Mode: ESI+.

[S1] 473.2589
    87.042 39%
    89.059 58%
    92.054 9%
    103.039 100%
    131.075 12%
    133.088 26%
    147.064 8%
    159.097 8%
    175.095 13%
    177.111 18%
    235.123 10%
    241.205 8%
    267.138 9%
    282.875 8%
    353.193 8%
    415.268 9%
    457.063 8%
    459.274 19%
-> Best ion formula, uncertain: C20H41O12+. Estimated probability 0.83. Retention 108 s.
Peak formulas, by exact mass: 89.059 = C4H9O2+ | 103.039 = C4H7O3+ | 133.088 = C6H13O3+ | 147.064 = C6H11O4+ | 175.095 = C8H15O4+ | 177.111 = C8H17O4+ | 353.193 = C19H29O6+

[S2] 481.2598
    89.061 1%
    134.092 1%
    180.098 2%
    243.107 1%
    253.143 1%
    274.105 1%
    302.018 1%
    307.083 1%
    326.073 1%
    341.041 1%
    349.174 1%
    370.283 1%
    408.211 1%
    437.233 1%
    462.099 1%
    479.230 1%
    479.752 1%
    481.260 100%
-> Composition C20H42NaO11+; not identified further. This ion alone may not settle the call. Retention 50 s.

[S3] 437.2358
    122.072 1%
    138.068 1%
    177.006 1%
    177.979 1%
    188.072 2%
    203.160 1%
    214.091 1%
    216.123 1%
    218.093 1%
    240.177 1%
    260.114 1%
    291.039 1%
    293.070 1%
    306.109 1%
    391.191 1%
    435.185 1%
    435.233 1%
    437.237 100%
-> Best ion formula, uncertain: C18H38NaO10+. This ion alone may not settle the call. Retention 40 s.

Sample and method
Organism or sample type: Homo sapiens
MS platform: maXis
Preparation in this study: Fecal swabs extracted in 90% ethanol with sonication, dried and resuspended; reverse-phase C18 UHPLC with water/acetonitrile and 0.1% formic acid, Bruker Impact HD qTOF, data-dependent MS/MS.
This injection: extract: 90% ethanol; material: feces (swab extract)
Study: AMG 500 09202016
